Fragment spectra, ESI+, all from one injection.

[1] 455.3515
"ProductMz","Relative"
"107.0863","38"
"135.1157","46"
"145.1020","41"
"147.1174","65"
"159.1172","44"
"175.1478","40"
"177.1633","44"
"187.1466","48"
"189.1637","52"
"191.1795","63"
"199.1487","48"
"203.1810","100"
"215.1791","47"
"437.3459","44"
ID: C30H47O3+; most likely C30H46O3 as [M+H]+. No structure assigned. Class: Prenol lipids. (p = 0.75). Elutes at 11.2 min.
Peaks: 107.0863 = C8H11+ | 135.1157 = C10H15+ | 147.1174 = C11H15+ | 159.1172 = C12H15+ | 175.1478 = C13H19+ | 177.1633 = C13H21+ | 189.1637 = C14H21+ | 191.1795 = C14H23+ | 199.1487 = C15H19+ | 215.1791 = C16H23+

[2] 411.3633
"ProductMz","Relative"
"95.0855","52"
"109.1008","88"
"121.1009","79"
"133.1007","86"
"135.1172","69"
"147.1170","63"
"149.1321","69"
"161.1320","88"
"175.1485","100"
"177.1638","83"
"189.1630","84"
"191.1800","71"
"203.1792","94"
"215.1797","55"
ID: C29H47O+; most likely C29H46O as [M+H]+. No structure assigned. Class: Prenol lipids. (p = 0.83). Elutes at 11.8 min.
Peaks: 95.0855 = C7H11+ | 109.1008 = C8H13+ | 121.1009 = C9H13+ | 133.1007 = C10H13+ | 135.1172 = C10H15+ | 147.1170 = C11H15+ | 149.1321 = C11H17+ | 161.1320 = C12H17+ | 175.1485 = C13H19+ | 177.1638 = C13H21+ | 189.1630 = C14H21+ | 203.1792 = C15H23+ | 215.1797 = C16H23+
Ranked candidates for C29H46O [M+H]+: CC1(C)CCC2CCC3(C)C(=CCC4C5(C)CCC(=O)C(C)(C)C5CCC43C)C2C1, p=0.29 | CC1CCC2(C)CCC3(C)C(=CCC4C5(C)CCC(=O)C(C)C5CCC43C)C2C1C, p=0.03 | something else, p=0.68

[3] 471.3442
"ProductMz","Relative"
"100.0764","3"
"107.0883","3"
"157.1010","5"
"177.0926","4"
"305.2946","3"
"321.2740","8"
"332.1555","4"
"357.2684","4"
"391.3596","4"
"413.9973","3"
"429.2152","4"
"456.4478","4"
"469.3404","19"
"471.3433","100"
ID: Ion formula probably C28H48NaO4+. Elutes at 10.8 min.

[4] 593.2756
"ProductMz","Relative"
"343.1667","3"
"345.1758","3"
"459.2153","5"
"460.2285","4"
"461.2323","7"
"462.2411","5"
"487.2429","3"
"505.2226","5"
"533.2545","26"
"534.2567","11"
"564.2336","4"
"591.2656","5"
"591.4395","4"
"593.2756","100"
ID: Ion formula probably C35H37N4O5+. (p = 0.50). Elutes at 12.2 min.
Peaks: 343.1667 = C22H21N3O+• | 461.2323 = C30H29N4O+ | 462.2411 = C32H32NO2+ | 505.2226 = C31H29N4O3+ | 533.2545 = C33H33N4O3+ | 564.2336 = C33H32N4O5+• | 593.2756 = C35H37N4O5+ (precursor)

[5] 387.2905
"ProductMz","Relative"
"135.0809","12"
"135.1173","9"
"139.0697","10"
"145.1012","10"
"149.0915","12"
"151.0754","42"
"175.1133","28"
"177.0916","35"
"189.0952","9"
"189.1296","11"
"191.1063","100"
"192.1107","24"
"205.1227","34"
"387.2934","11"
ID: Ion formula probably C25H39O3+. This scan alone may not settle the call. (p = 0.85). Elutes at 11.0 min.
Peaks: 135.0809 = C9H11O+ | 135.1173 = C10H15+ | 145.1012 = C11H13+ | 151.0754 = C9H11O2+ | 191.1063 = C12H15O2+ | 205.1227 = C13H17O2+

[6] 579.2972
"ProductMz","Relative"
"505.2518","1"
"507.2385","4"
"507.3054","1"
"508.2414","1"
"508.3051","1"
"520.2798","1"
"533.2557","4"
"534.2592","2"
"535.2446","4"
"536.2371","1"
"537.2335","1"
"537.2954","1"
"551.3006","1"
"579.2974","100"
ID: Losses from the precursor: CO to 551.3006, C2H6O to 533.2557. Formula: undetermined. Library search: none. Elutes at 12.2 min.

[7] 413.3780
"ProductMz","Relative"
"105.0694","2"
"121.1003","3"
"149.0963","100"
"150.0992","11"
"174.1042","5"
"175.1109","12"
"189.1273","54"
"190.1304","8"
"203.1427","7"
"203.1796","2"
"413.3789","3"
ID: [M+H-H2O]+ of C29H50O2; a weak lead is alpha-Tocopherol, Cc1c(C)c2c(c(C)c1O)CCC(C)(CCCC(C)CCCC(C)CCCC(C)C)O2 or something close to it. (p = 0.60). Elutes at 11.6 min.
Peaks: 149.0963 = C10H13O+ | 175.1109 = C12H15O+ | 189.1273 = C13H17O+ | 203.1427 = C14H19O+ | 413.3789 = C29H49O+ (precursor)
Ranked candidates: alpha-Tocopherol, Cc1c(C)c2c(c(C)c1O)CCC(C)(CCCC(C)CCCC(C)CCCC(C)C)O2 as [M+H-H2O]+, p=0.60 | 2,5,7,8-tetramethyl-2-(4,8,12-trimethyltridecyl)chromene, Cc1cc(C)c2c(c1C)OC(C)(CCCC(C)CCCC(C)CCCC(C)C)C=C2 as [M+H]+ (in silico), p=0.04 | 2-hexadecyl-2,5,7,8-tetramethyl-3,4-dihydrochromen-6-ol, CCCCCCCCCCCCCCCCC1(C)CCc2c(C)c(O)c(C)c(C)c2O1 as [M+H-H2O]+, p=0.03 | Cc1cc(C)c2c(c1C)OC(C)(CCCC(C)CCCC(C)CCCC(C)C)C(O)C2 as [M+H-H2O]+, p=0.03 | Cc1c(C)c2c(c(C)c1O)CC(C)(CCCC(C)CCCC(C)CCCC(C)C)OC2 as [M+H-H2O]+, p=0.03 | something else, p=0.27

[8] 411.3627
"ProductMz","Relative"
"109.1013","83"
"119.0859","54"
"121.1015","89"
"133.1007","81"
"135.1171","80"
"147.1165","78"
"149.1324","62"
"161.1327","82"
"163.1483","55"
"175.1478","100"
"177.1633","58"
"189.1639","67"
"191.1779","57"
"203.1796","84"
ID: C29H47O+; most likely C29H46O as [M+H]+. No structure assigned. (p = 0.83). Elutes at 11.9 min.
Peaks: 109.1013 = C8H13+ | 119.0859 = C9H11+ | 121.1015 = C9H13+ | 133.1007 = C10H13+ | 135.1171 = C10H15+ | 147.1165 = C11H15+ | 149.1324 = C11H17+ | 161.1327 = C12H17+ | 163.1483 = C12H19+ | 175.1478 = C13H19+ | 177.1633 = C13H21+ | 189.1639 = C14H21+ | 203.1796 = C15H23+
Ranked candidates for C29H46O [M+H]+: CC1(C)CCC2CCC3(C)C(=CCC4C5(C)CCC(=O)C(C)(C)C5CCC43C)C2C1, p=0.29 | CC1CCC2(C)CCC3(C)C(=CCC4C5(C)CCC(=O)C(C)C5CCC43C)C2C1C, p=0.03 | something else, p=0.68

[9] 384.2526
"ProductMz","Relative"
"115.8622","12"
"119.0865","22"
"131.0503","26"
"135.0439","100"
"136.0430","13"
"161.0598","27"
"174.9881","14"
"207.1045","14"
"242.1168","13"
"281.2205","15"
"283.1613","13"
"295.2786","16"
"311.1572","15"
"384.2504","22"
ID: [M+H]+ of C24H33NO3; a weak lead is guineensine, CC(C)CNC(=O)C=CC=CCCCCCCC=Cc1ccc2c(c1)OCO2 or something close to it. Much of the strong signal is not assigned to this ion. Elutes at 10.9 min.

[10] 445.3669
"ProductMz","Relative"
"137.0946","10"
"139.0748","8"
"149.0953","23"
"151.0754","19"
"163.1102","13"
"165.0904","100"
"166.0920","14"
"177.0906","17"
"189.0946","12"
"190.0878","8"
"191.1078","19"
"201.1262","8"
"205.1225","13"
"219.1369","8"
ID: C29H49O3+; most likely C29H48O3 as [M+H]+. No structure assigned. Class: Prenol lipids. (p = 0.76). Elutes at 12.3 min.
Peaks: 139.0748 = C8H11O2+ | 149.0953 = C10H13O+ | 151.0754 = C9H11O2+ | 165.0904 = C10H13O2+ | 177.0906 = C11H13O2+ | 201.1262 = C14H17O+ | 205.1225 = C13H17O2+ | 219.1369 = C14H19O2+

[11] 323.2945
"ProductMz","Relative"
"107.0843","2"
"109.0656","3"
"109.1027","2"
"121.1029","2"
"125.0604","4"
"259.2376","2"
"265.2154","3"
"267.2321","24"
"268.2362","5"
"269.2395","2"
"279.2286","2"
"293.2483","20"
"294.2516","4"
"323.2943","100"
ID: Ion formula probably C21H39O2+. Elutes at 11.8 min.

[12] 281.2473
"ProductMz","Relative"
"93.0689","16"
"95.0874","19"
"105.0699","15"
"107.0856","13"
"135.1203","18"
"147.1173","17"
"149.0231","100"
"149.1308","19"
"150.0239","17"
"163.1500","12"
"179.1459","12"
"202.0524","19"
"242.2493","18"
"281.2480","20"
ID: Ion formula probably C18H33O2+. Much of the strong signal is not assigned to this ion. Elutes at 10.6 min.

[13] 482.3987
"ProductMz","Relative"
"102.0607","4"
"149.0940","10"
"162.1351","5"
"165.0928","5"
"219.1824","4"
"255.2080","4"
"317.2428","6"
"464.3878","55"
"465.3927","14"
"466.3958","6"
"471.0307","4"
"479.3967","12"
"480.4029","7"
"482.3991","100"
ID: Losses from the precursor: H2O to 464.3878. Ranked ion formulas (unconfirmed): C32H52NO2+ (score 0.48, explains 22%). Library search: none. Elutes at 11.0 min.

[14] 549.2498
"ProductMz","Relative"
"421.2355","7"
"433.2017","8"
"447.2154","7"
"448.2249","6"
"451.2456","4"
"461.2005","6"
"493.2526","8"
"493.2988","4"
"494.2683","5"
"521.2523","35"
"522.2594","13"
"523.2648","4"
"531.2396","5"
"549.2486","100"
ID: Ion formula probably C33H33N4O4+. (p = 0.62). Elutes at 11.4 min.
Peaks: 433.2017 = C28H25N4O+ | 447.2154 = C29H27N4O+ | 521.2523 = C32H33N4O3+ | 531.2396 = C33H31N4O3+ | 549.2486 = C33H33N4O4+ (precursor)

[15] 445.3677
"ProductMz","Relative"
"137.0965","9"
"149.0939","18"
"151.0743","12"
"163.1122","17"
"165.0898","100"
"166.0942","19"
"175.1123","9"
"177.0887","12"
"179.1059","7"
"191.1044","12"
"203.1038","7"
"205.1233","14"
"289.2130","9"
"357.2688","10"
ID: C29H49O3+; most likely C29H48O3 as [M+H]+. No structure assigned. (p = 0.78). Elutes at 12.3 min.
Peaks: 137.0965 = C9H13O+ | 151.0743 = C9H11O2+ | 163.1122 = C11H15O+ | 165.0898 = C10H13O2+ | 175.1123 = C12H15O+ | 179.1059 = C11H15O2+

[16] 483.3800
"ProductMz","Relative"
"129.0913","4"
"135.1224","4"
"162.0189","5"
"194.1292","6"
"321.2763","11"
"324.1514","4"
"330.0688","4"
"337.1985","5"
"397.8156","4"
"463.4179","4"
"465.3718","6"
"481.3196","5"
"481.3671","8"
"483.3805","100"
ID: Ion formula probably C30H52NaO3+. Elutes at 11.8 min.

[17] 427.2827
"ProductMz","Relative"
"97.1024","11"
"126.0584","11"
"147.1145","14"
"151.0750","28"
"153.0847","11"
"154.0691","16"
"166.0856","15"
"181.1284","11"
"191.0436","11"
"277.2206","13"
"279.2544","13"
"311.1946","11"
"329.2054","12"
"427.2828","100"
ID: Ion formula probably C25H40NaO4+. This ion alone may not settle the call. Elutes at 11.0 min.

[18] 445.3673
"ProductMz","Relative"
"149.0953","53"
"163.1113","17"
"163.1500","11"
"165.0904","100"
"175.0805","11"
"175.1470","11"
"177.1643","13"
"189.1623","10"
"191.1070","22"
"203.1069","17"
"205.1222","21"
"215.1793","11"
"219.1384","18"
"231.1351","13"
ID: C29H49O3+; most likely C29H48O3 as [M+H]+. No structure assigned. (p = 0.85). Elutes at 12.1 min.
Peaks: 149.0953 = C10H13O+ | 163.1113 = C11H15O+ | 165.0904 = C10H13O2+ | 175.1470 = C13H19+ | 177.1643 = C13H21+ | 191.1070 = C12H15O2+ | 203.1069 = C13H15O2+ | 205.1222 = C13H17O2+ | 215.1793 = C16H23+ | 219.1384 = C14H19O2+
Ranked candidates for C29H48O3 [M+H]+: Cc1c(C)c2c(c(C)c1O)CC(=O)C(C)(CCCC(C)CCCC(C)CCCC(C)C)O2, p=0.08 | Cc1c(C)c2c(c(C)c1O)CCC(C)(CCCC(C)CCCC(C)CCCC1(C)CO1)O2 (in silico), p=0.06 | Cc1c(C)c2c(c(C=O)c1O)CCC(C)(CCCC(C)CCCC(C)CCCC(C)C)O2, p=0.03 | something else, p=0.83

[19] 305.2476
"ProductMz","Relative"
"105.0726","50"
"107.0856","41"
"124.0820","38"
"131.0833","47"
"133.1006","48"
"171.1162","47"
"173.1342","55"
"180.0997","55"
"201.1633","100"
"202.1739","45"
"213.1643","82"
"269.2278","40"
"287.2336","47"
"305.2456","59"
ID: Composition C20H33O2+; not identified further. Much of the strong signal is not assigned to this ion. Elutes at 10.6 min.

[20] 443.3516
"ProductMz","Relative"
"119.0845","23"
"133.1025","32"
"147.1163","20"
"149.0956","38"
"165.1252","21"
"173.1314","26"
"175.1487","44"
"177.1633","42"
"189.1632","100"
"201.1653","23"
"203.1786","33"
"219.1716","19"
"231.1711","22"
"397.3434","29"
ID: Ion formula probably C29H47O3+. This scan alone may not settle the call. (p = 0.79). Elutes at 11.1 min.
Peaks: 119.0845 = C9H11+ | 147.1163 = C11H15+ | 149.0956 = C10H13O+ | 173.1314 = C13H17+ | 175.1487 = C13H19+ | 177.1633 = C13H21+ | 189.1632 = C14H21+ | 203.1786 = C15H23+

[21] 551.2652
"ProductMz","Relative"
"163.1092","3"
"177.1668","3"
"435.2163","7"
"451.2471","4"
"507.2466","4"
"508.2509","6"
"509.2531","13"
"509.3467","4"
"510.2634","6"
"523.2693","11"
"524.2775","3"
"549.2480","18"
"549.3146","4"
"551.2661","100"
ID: Losses from the precursor: CO to 523.2693, C2H2O to 509.2531. Formula: undetermined. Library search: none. Elutes at 11.1 min.

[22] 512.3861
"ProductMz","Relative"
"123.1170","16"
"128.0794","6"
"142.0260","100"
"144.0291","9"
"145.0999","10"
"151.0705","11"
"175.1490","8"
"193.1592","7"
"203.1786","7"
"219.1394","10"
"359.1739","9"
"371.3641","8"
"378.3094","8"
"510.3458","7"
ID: Composition C29H55NO4P+; not identified further. This scan alone may not settle the call. (p = 0.93). Elutes at 11.3 min.
Peaks: 123.1170 = C9H15+ | 193.1592 = C13H21O+ | 203.1786 = C15H23+

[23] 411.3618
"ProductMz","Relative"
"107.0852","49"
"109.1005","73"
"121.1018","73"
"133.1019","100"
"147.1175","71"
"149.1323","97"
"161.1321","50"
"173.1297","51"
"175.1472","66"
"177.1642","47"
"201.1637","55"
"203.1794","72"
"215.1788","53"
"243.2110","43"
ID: C29H47O+; most likely C29H46O as [M+H]+. No structure assigned. (p = 0.81). Elutes at 11.5 min.
Peaks: 107.0852 = C8H11+ | 109.1005 = C8H13+ | 121.1018 = C9H13+ | 133.1019 = C10H13+ | 149.1323 = C11H17+ | 161.1321 = C12H17+ | 175.1472 = C13H19+ | 177.1642 = C13H21+ | 201.1637 = C15H21+ | 203.1794 = C15H23+ | 215.1788 = C16H23+ | 243.2110 = C18H27+
Ranked candidates for C29H46O [M+H]+: CC1(C)CCC2CCC3(C)C(=CCC4C5(C)CCC(=O)C(C)(C)C5CCC43C)C2C1, p=0.29 | CC1CCC2(C)CCC3(C)C(=CCC4C5(C)CCC(=O)C(C)C5CCC43C)C2C1C, p=0.03 | something else, p=0.68

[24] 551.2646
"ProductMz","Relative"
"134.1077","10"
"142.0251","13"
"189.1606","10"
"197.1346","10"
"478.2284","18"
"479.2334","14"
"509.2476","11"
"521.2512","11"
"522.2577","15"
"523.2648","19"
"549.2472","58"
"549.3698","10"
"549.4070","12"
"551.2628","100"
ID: Formula: undetermined. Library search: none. Elutes at 11.3 min.

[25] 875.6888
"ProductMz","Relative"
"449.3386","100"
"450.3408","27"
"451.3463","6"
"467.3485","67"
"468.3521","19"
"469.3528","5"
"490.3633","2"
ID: Ion formula probably C58H92NaO4+. This ion alone may not settle the call. (p = 0.88). Elutes at 12.0 min.
Peaks: 449.3386 = C29H46NaO2+ | 467.3485 = C29H48NaO3+

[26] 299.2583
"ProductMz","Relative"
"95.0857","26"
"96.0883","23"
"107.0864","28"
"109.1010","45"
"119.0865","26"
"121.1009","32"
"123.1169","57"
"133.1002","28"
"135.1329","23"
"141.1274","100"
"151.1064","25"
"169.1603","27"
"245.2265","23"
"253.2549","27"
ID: [M+H]+ of C18H34O3; best candidate, uncertain: 10-Oxooctadecanoic acid, CCCCCCCCC(=O)CCCCCCCCC(=O)O. Elutes at 10.6 min.

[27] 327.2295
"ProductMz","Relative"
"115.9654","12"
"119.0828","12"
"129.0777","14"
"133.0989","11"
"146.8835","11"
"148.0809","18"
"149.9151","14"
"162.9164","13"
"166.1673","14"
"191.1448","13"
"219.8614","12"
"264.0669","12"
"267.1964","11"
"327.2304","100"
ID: Ion formula probably C20H32NaO2+. Elutes at 12.3 min.

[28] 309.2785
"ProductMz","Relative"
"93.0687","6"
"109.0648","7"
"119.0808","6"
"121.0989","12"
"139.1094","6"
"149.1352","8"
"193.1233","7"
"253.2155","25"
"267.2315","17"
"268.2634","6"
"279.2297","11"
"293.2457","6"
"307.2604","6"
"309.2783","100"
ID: Composition C20H37O2+; not identified further. Elutes at 11.3 min.

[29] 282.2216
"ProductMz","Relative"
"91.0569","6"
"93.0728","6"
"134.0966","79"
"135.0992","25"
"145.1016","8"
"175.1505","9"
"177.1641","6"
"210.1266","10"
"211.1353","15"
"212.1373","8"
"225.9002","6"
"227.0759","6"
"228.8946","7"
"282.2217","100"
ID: C20H28N+; most likely C20H27N as [M+H]+. No structure assigned. (p = 0.79). Elutes at 12.2 min.
Peaks: 134.0966 = C9H12N+ | 145.1016 = C11H13+ | 177.1641 = C13H21+ | 210.1266 = C15H16N+ | 211.1353 = C15H17N+• | 282.2217 = C20H28N+ (precursor)

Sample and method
The study covers: Homo sapiens, Rattus norvegicus
Acquired on: maXis
Preparation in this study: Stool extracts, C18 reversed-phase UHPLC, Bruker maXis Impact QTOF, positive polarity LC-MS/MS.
Sample: method: C18 RP-UHPLC, positive mode, Bruker maXis Impact; material: stool
Data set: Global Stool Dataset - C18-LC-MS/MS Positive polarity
Keywords: Stool
